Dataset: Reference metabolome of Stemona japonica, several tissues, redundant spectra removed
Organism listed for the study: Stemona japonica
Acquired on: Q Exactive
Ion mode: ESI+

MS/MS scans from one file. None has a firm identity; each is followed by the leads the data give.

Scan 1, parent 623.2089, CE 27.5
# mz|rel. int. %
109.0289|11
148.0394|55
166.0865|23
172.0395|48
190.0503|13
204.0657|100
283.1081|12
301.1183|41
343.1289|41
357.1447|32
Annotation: Tentative formulas, best first: C28H35N2O14+, score 0.73. If C28H35N2O14+: fragment formulas: 357.1447 C19H21N2O5+, 343.1289 C18H19N2O5+, 301.1183 C16H17N2O4+, 283.1081 C16H15N2O3+, 204.0657 C11H10NO3+, 190.0503 C10H8NO3+, 172.0395 C10H6NO2+, 166.0865 C9H12NO2+, 148.0394 C8H6NO2+, 109.0289 C6H5O2+. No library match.

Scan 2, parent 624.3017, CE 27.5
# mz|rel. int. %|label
204.1389|10|C13H18NO+
205.1592|8|C14H21O+
232.1697|19|C15H22NO+
242.1543|8|C16H20NO+
250.1802|10|C15H24NO2+
260.1645|29|C16H22NO2+
278.1750|48|C16H24NO3+
444.2373|9|C25H34NO6+
462.2488|86|C25H36NO7+
624.3021|100|C31H46NO12+ precursor
Annotation: Likely formula C31H45NO12 ([M+H]+, ion C31H46NO12+).

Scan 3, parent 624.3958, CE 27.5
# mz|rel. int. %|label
81.0706|19|C6H9+
93.0705|29|C7H9+
94.0657|19|C6H8N+
95.0861|30|C7H11+
122.0967|35|C8H12N+
123.0807|33|C8H11O+
128.1072|27|C7H14NO+
140.1070|100|C8H14NO+
408.3111|52|
426.3215|79|C24H44NO5+
Annotation: Tentative composition C30H58NO12+.

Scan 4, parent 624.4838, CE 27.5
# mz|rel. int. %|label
67.0551|50|C5H7+
81.0706|45|C6H9+
85.1019|36|C6H13+
91.0549|29|C7H7+
93.0705|41|C7H9+
95.0861|25|C7H11+
113.0965|32|C7H13O+
165.1275|50|C11H17O+
277.2166|85|C18H29O2+
295.2272|100|C18H31O3+
Annotation: Likely formula C36H62O7 ([M+NH4]+, ion C36H66NO7+).
Structure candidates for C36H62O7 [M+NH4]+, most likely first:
  CCCCCC1OC1CC1OC1CCCCCCCC(=O)OC(=O)CCCCCCCC1OC1CC1OC1CCCCC (in silico) 8%
  CCCCCC1OC1CC=CCCCCCCCC(=O)OOOC(=O)CCCCCCCC=CCC1OC1CCCCC (in silico) 3%
  none of these 89%

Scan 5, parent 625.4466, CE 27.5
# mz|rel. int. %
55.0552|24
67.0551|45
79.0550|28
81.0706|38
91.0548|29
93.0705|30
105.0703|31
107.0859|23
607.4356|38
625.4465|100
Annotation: Precursor loses H2O to 607.4356. By mass alone: 107.0859 C8H11+, 105.0703 C8H9+, 93.0705 C7H9+, 91.0548 C7H7+. Possible markers: 91.0548 (benzyl or tropylium). Formula: undetermined. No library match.

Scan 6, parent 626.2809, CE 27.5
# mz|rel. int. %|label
115.0395|5|C5H7O3+
138.1279|8|C9H16N+
148.1122|5|C10H14N+
204.1384|7|C13H18NO+
208.1334|10|C12H18NO2+
232.1696|6|C15H22NO+
386.1972|5|C22H28NO5+
404.2068|6|C22H30NO6+
464.2281|60|C24H34NO8+
626.2805|100|C30H44NO13+ precursor
Annotation: Likely formula C30H43NO13 ([M+H]+, ion C30H44NO13+).

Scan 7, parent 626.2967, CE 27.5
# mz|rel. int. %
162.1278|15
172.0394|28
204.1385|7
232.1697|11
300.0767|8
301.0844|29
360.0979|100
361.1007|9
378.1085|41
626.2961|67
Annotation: By mass alone: 162.1278 C11H16N+. Formula: undetermined. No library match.

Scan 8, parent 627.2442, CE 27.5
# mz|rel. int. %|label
103.0547|18|C8H7+
106.0418|27|C7H6O+•
121.0651|31|C8H9O+
149.0598|49|C9H9O2+
167.0704|34|C9H11O3+
177.0548|32|C10H9O3+
181.0496|34|C9H9O4+
181.0857|27|C10H13O3+
191.0703|42|C11H11O3+
209.0809|100|C11H13O4+
Annotation: Tentative composition C33H39O12+.
